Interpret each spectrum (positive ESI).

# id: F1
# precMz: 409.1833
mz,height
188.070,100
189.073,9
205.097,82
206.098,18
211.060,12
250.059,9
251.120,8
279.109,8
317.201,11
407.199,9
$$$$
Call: Ion formula probably C22H25N4O4+. A better scan would help confirm this. Eluted at 1.4 min.
Annotated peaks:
188.070 C11H10NO2+
205.097 C11H13N2O2+
211.060 C11H7N4O+
250.059 C14H8N3O2+

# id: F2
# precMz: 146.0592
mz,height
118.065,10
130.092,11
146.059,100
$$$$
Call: Ion formula probably C9H8NO+. A better scan would help confirm this. Eluted at 1.4 min.

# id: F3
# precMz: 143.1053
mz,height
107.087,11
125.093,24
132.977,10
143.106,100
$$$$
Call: Ion formula probably C8H15O2+. Eluted at 1.4 min.

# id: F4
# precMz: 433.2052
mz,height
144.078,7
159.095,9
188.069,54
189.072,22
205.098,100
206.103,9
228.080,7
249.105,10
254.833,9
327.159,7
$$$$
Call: Ion C21H29N4O6+, likely [M+H]+ of C21H28N4O6; structure open. A better scan would help confirm this. Eluted at 1.4 min.
Annotated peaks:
188.069 C11H10NO2+
205.098 C11H13N2O2+
228.080 C17H10N+
249.105 C9H17N2O6+

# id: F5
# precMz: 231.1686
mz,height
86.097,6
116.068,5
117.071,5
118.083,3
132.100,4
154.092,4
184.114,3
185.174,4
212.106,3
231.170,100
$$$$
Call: Ion formula probably C11H23N2O3+. A better scan would help confirm this. Eluted at 1.4 min.

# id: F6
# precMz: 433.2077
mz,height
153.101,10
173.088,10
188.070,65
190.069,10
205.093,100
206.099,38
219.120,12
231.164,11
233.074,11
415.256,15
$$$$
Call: Ion formula probably C21H29N4O6+. Eluted at 1.4 min.
Possible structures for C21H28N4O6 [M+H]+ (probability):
CC(C)(C)OC(=O)NC(CCC(N)=O)C(=O)NC(Cc1c[nH]c2ccccc12)C(=O)O, p=0.06
CC(C)C(N)C(=O)NC(CCC(=O)O)C(=O)NC(Cc1c[nH]c2ccccc12)C(=O)O, p=0.04
CC(C)C(NC(=O)C(N)CCC(=O)O)C(=O)NC(Cc1c[nH]c2ccccc12)C(=O)O, p=0.04
something else, p=0.86
Annotated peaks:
153.101 C8H13N2O+
188.070 C11H10NO2+
205.093 C6H13N4O4+
233.074 C8H13N2O6+

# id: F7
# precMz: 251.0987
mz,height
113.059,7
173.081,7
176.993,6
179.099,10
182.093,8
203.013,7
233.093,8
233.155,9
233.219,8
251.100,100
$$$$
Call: Ion formula probably C10H16N2NaO4+. A better scan would help confirm this. Eluted at 1.5 min.

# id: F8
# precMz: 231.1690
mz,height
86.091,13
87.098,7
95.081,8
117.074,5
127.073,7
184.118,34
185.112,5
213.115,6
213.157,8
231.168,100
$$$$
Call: Ion formula probably C11H23N2O3+. A better scan would help confirm this. Eluted at 1.5 min.

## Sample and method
Sample origin: Homo sapiens
MS platform: maXis
Preparation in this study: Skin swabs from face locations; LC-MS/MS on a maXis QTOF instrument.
Sample metadata: time: day 1, 0 hours after first use; treatment: Colgate facial cleanser; material: facial skin swab
Project: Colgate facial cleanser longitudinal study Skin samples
Keywords: Facial cleanser, skin, temporal
Repository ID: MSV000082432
